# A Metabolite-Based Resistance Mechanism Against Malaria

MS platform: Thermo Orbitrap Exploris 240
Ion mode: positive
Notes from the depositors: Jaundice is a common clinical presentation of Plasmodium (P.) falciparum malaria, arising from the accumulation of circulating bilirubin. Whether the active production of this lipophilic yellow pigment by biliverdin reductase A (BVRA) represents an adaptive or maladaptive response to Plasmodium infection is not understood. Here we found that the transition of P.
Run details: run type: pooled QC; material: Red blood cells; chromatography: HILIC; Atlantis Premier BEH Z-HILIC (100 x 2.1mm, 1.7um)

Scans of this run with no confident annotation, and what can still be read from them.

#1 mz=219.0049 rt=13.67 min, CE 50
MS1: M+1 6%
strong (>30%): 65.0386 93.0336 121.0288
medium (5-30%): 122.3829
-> Composition C7H8O6P+; not identified further.
Peak formulas, by exact mass: 65.0386 C5H5+; 93.0336 C6H5O+; 121.0288 C7H5O2+

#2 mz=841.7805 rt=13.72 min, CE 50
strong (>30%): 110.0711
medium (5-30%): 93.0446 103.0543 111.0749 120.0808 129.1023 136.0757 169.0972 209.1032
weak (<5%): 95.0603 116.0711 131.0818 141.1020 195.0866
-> By mass alone: 169.0972 C8H13N2O2+, 136.0757 C8H10NO+, 129.1023 C6H13N2O+, 120.0808 C8H10N+, 110.0711 C5H8N3+, 103.0543 C8H7+, 93.0446 C5H5N2+. No formula scored well. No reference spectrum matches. The spectrum may be mixed.

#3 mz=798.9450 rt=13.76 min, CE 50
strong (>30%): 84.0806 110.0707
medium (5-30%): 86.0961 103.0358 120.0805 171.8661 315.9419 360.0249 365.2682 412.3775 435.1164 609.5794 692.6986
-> By mass alone: 120.0805 C8H10N+, 110.0707 C5H8N3+, 86.0961 C5H12N+, 84.0806 C5H10N+. No formula scored well. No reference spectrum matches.

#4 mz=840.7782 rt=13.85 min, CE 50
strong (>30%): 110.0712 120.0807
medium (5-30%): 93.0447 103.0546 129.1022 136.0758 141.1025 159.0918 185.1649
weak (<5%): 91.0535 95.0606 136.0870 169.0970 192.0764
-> By mass alone: 159.0918 C10H11N2+, 141.1025 C7H13N2O+, 136.0758 C8H10NO+, 129.1022 C6H13N2O+, 120.0807 C8H10N+, 110.0712 C5H8N3+, 103.0546 C8H7+, 93.0447 C5H5N2+. No formula scored well. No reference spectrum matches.

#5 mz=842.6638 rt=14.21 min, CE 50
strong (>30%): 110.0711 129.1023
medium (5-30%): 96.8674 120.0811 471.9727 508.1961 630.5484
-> By mass alone: 129.1023 C6H13N2O+, 110.0711 C5H8N3+. No formula scored well. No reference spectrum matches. The spectrum may be mixed.

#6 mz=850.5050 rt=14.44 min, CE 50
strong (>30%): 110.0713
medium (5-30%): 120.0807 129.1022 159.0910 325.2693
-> By mass alone: 129.1022 C6H13N2O+, 120.0807 C8H10N+, 110.0713 C5H8N3+. No formula scored well. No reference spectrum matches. The spectrum may be mixed.

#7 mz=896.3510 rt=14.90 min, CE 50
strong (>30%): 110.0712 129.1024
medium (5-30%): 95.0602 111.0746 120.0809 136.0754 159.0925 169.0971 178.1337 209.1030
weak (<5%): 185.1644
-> By mass alone: 169.0971 C8H13N2O2+, 136.0754 C8H10NO+, 129.1024 C6H13N2O+, 120.0809 C8H10N+, 110.0712 C5H8N3+, 95.0602 C5H7N2+. No formula scored well. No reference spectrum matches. The spectrum may be mixed.

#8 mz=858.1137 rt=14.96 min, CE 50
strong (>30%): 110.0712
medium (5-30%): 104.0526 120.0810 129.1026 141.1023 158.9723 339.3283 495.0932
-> By mass alone: 141.1023 C7H13N2O+, 120.0810 C8H10N+, 110.0712 C5H8N3+. No formula scored well. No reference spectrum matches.

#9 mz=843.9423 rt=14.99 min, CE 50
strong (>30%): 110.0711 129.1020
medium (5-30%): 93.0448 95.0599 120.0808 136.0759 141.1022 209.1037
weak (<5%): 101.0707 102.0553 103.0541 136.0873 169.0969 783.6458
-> By mass alone: 141.1022 C7H13N2O+, 136.0759 C8H10NO+, 129.1020 C6H13N2O+, 120.0808 C8H10N+, 110.0711 C5H8N3+, 95.0599 C5H7N2+, 93.0448 C5H5N2+. No formula scored well. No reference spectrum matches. The spectrum may be mixed.

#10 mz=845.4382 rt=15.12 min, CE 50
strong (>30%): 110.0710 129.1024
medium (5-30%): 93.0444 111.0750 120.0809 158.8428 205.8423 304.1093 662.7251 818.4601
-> By mass alone: 129.1024 C6H13N2O+, 120.0809 C8H10N+, 110.0710 C5H8N3+, 93.0444 C5H5N2+. No formula scored well. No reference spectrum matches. The spectrum may be mixed.

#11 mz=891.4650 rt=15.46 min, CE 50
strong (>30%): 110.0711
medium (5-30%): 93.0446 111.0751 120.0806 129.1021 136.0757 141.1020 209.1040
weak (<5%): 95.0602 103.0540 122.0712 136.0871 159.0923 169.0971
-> By mass alone: 141.1020 C7H13N2O+, 136.0757 C8H10NO+, 129.1021 C6H13N2O+, 120.0806 C8H10N+, 110.0711 C5H8N3+, 93.0446 C5H5N2+. No formula scored well. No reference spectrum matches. The spectrum may be mixed.

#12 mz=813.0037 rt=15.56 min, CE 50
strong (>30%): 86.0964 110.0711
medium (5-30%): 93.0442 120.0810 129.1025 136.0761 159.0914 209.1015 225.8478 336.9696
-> By mass alone: 159.0914 C10H11N2+, 129.1025 C6H13N2O+, 120.0810 C8H10N+, 110.0711 C5H8N3+, 93.0442 C5H5N2+, 86.0964 C5H12N+. No formula scored well. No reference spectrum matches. The spectrum may be mixed.

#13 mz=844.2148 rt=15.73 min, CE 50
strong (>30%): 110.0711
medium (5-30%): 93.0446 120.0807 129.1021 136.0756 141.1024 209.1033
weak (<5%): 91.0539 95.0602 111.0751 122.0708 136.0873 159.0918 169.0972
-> By mass alone: 141.1024 C7H13N2O+, 136.0756 C8H10NO+, 129.1021 C6H13N2O+, 120.0807 C8H10N+, 110.0711 C5H8N3+, 93.0446 C5H5N2+. No formula scored well. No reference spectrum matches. The spectrum may be mixed.

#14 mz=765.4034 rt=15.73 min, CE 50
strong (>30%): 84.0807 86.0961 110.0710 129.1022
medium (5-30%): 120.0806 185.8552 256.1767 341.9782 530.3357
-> By mass alone: 129.1022 C6H13N2O+, 120.0806 C8H10N+, 110.0710 C5H8N3+, 86.0961 C5H12N+, 84.0807 C5H10N+. No formula scored well. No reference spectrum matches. The spectrum may be mixed.

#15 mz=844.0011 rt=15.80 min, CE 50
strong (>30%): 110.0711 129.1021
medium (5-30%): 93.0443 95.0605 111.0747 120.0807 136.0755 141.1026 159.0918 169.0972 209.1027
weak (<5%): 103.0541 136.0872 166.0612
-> By mass alone: 169.0972 C8H13N2O2+, 159.0918 C10H11N2+, 136.0755 C8H10NO+, 129.1021 C6H13N2O+, 120.0807 C8H10N+, 110.0711 C5H8N3+, 95.0605 C5H7N2+, 93.0443 C5H5N2+. No formula scored well. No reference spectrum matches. The spectrum may be mixed.

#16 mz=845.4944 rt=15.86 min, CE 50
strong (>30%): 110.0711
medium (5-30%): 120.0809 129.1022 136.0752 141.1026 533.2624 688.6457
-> By mass alone: 136.0752 C8H10NO+, 129.1022 C6H13N2O+, 120.0809 C8H10N+, 110.0711 C5H8N3+. No formula scored well. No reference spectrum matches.

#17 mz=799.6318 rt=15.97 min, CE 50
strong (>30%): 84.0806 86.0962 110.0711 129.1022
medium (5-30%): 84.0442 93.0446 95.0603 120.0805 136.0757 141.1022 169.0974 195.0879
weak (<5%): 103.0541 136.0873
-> By mass alone: 169.0974 C8H13N2O2+, 141.1022 C7H13N2O+, 136.0757 C8H10NO+, 129.1022 C6H13N2O+, 120.0805 C8H10N+, 110.0711 C5H8N3+, 95.0603 C5H7N2+, 93.0446 C5H5N2+, 86.0962 C5H12N+, 84.0806 C5H10N+, 84.0442 C4H6NO+. No formula scored well. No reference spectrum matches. The spectrum may be mixed.

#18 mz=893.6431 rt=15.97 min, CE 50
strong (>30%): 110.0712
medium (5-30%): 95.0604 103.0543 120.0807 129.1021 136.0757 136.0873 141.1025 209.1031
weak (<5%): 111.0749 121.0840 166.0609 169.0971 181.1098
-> By mass alone: 141.1025 C7H13N2O+, 136.0757 C8H10NO+, 129.1021 C6H13N2O+, 120.0807 C8H10N+, 110.0712 C5H8N3+, 103.0543 C8H7+, 95.0604 C5H7N2+. No formula scored well. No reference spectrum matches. The spectrum may be mixed.

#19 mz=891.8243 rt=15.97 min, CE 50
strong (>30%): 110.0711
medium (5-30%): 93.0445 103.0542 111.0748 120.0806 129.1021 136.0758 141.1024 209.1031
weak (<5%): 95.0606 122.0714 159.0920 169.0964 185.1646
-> By mass alone: 141.1024 C7H13N2O+, 136.0758 C8H10NO+, 129.1021 C6H13N2O+, 120.0806 C8H10N+, 110.0711 C5H8N3+, 103.0542 C8H7+, 93.0445 C5H5N2+. No formula scored well. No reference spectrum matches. The spectrum may be mixed.

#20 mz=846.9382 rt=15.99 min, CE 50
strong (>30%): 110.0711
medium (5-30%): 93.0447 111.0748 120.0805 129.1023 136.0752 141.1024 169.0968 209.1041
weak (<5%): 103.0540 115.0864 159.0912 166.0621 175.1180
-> By mass alone: 169.0968 C8H13N2O2+, 141.1024 C7H13N2O+, 136.0752 C8H10NO+, 129.1023 C6H13N2O+, 120.0805 C8H10N+, 110.0711 C5H8N3+, 93.0447 C5H5N2+. No formula scored well. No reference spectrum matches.

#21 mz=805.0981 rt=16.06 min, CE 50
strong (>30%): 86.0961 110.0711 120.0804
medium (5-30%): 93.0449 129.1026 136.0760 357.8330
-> By mass alone: 129.1026 C6H13N2O+, 120.0804 C8H10N+, 110.0711 C5H8N3+, 93.0449 C5H5N2+, 86.0961 C5H12N+. No formula scored well. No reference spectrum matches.

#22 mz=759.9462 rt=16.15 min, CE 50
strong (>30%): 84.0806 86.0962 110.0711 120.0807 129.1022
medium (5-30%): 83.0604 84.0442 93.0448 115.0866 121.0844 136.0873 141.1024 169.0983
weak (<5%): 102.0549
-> By mass alone: 141.1024 C7H13N2O+, 129.1022 C6H13N2O+, 120.0807 C8H10N+, 115.0866 C5H11N2O+, 110.0711 C5H8N3+, 93.0448 C5H5N2+, 86.0962 C5H12N+, 84.0806 C5H10N+, 84.0442 C4H6NO+, 83.0604 C4H7N2+. No formula scored well. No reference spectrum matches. The spectrum may be mixed.

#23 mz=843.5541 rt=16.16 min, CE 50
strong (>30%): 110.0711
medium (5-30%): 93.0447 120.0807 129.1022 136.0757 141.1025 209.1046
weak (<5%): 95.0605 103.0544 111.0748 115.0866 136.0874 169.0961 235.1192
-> By mass alone: 141.1025 C7H13N2O+, 136.0757 C8H10NO+, 129.1022 C6H13N2O+, 120.0807 C8H10N+, 110.0711 C5H8N3+, 93.0447 C5H5N2+. No formula scored well. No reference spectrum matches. The spectrum may be mixed.

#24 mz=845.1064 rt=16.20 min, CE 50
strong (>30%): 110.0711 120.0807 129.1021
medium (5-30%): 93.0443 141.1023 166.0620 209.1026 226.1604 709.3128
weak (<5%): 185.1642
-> By mass alone: 141.1023 C7H13N2O+, 129.1021 C6H13N2O+, 120.0807 C8H10N+, 110.0711 C5H8N3+, 93.0443 C5H5N2+. No formula scored well. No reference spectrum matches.

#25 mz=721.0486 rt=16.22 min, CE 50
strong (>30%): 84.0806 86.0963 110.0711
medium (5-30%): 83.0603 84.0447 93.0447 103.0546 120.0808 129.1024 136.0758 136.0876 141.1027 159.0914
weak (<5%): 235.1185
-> By mass alone: 159.0914 C10H11N2+, 136.0758 C8H10NO+, 129.1024 C6H13N2O+, 120.0808 C8H10N+, 110.0711 C5H8N3+, 93.0447 C5H5N2+, 86.0963 C5H12N+, 84.0806 C5H10N+, 84.0447 C4H6NO+, 83.0603 C4H7N2+. No formula scored well. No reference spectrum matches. The spectrum may be mixed.

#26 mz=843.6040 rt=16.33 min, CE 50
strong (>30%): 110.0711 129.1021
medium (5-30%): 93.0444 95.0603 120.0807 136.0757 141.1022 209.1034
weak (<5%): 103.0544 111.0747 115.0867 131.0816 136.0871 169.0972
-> By mass alone: 141.1022 C7H13N2O+, 136.0757 C8H10NO+, 129.1021 C6H13N2O+, 120.0807 C8H10N+, 110.0711 C5H8N3+, 95.0603 C5H7N2+, 93.0444 C5H5N2+. No formula scored well. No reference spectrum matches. The spectrum may be mixed.

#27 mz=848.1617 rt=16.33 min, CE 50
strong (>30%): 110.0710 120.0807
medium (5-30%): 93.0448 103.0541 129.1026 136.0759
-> By mass alone: 136.0759 C8H10NO+, 129.1026 C6H13N2O+, 120.0807 C8H10N+, 110.0710 C5H8N3+, 103.0541 C8H7+, 93.0448 C5H5N2+. No formula scored well. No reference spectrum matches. The spectrum may be mixed.

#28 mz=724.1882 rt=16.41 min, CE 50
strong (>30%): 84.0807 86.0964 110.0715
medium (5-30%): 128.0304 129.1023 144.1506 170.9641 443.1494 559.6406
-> By mass alone: 129.1023 C6H13N2O+, 110.0715 C5H8N3+, 86.0964 C5H12N+, 84.0807 C5H10N+. No formula scored well. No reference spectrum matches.

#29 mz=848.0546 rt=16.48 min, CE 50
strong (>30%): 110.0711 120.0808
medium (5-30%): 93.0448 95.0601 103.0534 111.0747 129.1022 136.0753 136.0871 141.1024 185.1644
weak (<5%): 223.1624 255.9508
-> By mass alone: 141.1024 C7H13N2O+, 136.0871 C7H10N3+, 136.0753 C8H10NO+, 129.1022 C6H13N2O+, 120.0808 C8H10N+, 110.0711 C5H8N3+, 95.0601 C5H7N2+, 93.0448 C5H5N2+. No formula scored well. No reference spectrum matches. The spectrum may be mixed.
